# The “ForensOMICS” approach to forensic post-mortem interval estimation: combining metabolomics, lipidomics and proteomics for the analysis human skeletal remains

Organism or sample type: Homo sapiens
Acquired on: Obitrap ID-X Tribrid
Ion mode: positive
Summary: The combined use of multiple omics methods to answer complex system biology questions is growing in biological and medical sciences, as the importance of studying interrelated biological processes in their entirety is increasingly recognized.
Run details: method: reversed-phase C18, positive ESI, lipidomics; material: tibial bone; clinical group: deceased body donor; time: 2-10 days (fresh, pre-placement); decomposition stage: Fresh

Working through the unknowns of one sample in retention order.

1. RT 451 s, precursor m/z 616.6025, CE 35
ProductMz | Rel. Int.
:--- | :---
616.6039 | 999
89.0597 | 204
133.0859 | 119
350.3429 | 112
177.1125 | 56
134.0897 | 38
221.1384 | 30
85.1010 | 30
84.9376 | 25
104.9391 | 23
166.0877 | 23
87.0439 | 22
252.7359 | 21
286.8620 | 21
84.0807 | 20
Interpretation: Composition C41H78NO2+; not identified further. A better scan would help confirm this. The spectrum may be mixed.
Fragment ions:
  616.6039 C41H78NO2+ (precursor)
  350.3429 C23H44NO+
  87.0439 C4H7O2+
  85.1010 C6H13+
  84.0807 C5H10N+

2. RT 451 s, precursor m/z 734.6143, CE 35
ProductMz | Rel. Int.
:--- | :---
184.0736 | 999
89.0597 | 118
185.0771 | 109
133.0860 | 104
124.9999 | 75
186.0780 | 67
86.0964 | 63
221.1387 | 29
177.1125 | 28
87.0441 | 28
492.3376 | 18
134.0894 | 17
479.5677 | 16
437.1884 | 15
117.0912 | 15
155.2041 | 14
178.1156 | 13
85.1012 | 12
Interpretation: Small ions: 89.0597 C4H9O2+, 86.0964 C5H12N+. The spectrum may be mixed.

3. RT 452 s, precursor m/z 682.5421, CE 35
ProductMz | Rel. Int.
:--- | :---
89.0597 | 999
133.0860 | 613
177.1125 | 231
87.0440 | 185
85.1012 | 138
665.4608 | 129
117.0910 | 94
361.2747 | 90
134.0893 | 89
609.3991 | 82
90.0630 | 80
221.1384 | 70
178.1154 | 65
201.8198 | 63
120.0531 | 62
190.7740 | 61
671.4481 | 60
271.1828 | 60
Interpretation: Small ions: 117.0910 C6H13O2+, 89.0597 C4H9O2+, 87.0440 C4H7O2+, 85.1012 C6H13+. Possible markers: 89.0597 (polyethylene glycol unit). The spectrum may be mixed.

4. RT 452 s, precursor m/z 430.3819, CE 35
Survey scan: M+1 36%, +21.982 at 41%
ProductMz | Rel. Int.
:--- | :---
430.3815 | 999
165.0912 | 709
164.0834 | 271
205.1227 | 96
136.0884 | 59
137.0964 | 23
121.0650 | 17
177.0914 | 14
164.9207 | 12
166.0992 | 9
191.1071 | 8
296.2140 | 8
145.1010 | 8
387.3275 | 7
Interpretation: Small ions: 165.0912 C10H13O2+. Candidate ion formulas, none certain: C25H53NO2P+, score 0.26.

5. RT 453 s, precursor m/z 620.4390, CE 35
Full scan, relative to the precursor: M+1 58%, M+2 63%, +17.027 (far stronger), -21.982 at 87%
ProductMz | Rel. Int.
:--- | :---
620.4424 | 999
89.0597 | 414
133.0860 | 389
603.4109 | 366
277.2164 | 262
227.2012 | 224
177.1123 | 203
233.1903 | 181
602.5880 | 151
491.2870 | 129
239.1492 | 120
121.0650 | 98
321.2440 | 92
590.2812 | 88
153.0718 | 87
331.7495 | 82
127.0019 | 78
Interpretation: Losses from the precursor: NH3 to 603.4109. Small ions: 121.0650 C8H9O+, 89.0597 C4H9O2+. Possible markers: 89.0597 (polyethylene glycol unit). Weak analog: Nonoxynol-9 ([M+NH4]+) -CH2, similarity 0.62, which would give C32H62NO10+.

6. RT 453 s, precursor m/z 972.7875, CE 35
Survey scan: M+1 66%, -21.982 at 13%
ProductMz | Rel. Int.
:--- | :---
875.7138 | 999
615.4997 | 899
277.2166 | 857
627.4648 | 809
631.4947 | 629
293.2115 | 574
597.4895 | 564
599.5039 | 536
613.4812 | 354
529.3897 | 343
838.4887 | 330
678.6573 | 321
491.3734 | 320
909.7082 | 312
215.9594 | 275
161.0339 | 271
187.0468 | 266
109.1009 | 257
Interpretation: Small ions: 109.1009 C8H13+.

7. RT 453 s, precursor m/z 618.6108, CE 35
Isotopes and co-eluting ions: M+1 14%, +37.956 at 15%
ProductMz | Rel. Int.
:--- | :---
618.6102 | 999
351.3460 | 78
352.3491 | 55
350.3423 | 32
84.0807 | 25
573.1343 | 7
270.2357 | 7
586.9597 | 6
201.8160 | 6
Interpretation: Ion formula probably C41H78NO2+. The selected precursor is its M+2 isotope peak.

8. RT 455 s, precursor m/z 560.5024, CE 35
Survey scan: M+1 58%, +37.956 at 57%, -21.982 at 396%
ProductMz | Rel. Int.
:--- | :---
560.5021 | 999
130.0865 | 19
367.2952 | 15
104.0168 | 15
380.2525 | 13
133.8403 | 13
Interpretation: Composition C34H67NNaO3+; not identified further. Another ion of the same compound would help confirm this.

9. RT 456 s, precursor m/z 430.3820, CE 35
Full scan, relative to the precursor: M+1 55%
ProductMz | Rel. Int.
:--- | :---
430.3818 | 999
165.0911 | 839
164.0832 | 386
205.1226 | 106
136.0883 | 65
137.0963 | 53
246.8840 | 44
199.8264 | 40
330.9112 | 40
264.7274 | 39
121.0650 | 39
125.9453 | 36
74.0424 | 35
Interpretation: Small ions: 137.0963 C9H13O+. Candidate ion formulas, none certain: C25H53NO2P+, score 0.20.

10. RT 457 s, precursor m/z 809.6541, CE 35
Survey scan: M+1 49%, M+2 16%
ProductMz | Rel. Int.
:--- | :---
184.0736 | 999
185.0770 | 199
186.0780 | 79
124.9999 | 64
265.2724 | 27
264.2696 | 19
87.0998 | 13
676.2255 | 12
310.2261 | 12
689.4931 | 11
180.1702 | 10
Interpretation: Composition C47H90N2O6P+; not identified further. Likely class: Sphingolipids. A better scan would help confirm this.
Fragment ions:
  184.0736 C5H15NO4P+
  124.9999 C2H6O4P+

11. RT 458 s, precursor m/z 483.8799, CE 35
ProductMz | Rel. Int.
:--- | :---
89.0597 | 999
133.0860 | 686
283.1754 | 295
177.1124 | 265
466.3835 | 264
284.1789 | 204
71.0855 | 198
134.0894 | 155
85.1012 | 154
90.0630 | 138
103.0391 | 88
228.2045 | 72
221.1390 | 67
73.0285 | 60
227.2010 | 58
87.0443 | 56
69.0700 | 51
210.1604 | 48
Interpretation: Small ions: 103.0391 C4H7O3+, 89.0597 C4H9O2+, 87.0443 C4H7O2+, 85.1012 C6H13+, 73.0285 C3H5O2+, 71.0855 C5H11+, 69.0700 C5H9+. Possible markers: 89.0597 (polyethylene glycol unit). The spectrum may be mixed.

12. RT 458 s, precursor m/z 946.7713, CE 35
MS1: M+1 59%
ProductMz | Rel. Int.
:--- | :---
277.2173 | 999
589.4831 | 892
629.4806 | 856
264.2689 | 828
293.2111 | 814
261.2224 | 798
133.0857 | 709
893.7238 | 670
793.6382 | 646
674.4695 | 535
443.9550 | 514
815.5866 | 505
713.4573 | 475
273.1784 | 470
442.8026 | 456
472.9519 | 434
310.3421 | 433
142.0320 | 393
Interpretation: Ion formula probably C57H104NO9+. A better scan would help confirm this.
Fragment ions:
  893.7238 C57H97O7+ (2 H2O + NH3 lost)
  589.4831 C37H65O5+
  293.2111 C18H29O3+
  277.2173 C18H29O2+
  264.2689 C18H34N+
  261.2224 C18H29O+

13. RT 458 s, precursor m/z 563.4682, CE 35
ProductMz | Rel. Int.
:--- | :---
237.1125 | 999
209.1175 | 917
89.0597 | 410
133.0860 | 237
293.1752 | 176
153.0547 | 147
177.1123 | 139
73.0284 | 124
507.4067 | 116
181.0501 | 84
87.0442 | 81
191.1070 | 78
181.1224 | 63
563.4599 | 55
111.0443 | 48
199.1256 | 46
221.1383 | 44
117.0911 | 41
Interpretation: C35H63O5+; most likely C35H62O5 as [M+H]+. No structure assigned. A better scan would help confirm this. The spectrum may be mixed.
Fragment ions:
  293.1752 C17H25O4+
  237.1125 C13H17O4+
  209.1175 C12H17O3+
  191.1070 C12H15O2+
  181.1224 C11H17O2+
  181.0501 C9H9O4+
  153.0547 C8H9O3+
  117.0911 C6H13O2+
  111.0443 C6H7O2+
  87.0442 C4H7O2+
  73.0284 C3H5O2+

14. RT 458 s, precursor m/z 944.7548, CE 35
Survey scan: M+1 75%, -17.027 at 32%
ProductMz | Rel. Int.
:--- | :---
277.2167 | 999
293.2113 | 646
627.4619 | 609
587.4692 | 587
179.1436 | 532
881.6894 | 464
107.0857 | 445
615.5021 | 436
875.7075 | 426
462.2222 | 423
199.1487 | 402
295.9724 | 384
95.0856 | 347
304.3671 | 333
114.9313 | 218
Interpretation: C57H102NO9+; most likely C57H98O9 as [M+NH4]+. No structure assigned. A better scan would help confirm this.
Fragment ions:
  881.6894 C55H93O8+ (C2H9NO lost)
  627.4619 C39H63O6+
  587.4692 C37H63O5+
  293.2113 C18H29O3+
  277.2167 C18H29O2+
  199.1487 C15H19+
  179.1436 C12H19O+
  107.0857 C8H11+
  95.0856 C7H11+

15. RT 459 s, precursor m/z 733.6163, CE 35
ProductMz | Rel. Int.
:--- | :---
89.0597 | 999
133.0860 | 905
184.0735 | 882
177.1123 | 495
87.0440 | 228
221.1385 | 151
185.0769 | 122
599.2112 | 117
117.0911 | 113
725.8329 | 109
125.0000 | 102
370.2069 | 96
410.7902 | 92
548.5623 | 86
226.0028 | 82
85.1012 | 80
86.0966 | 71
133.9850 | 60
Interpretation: Small ions: 117.0911 C6H13O2+, 89.0597 C4H9O2+, 87.0440 C4H7O2+, 86.0966 C5H12N+, 85.1012 C6H13+. Possible markers: 89.0597 (polyethylene glycol unit). The spectrum may be mixed.
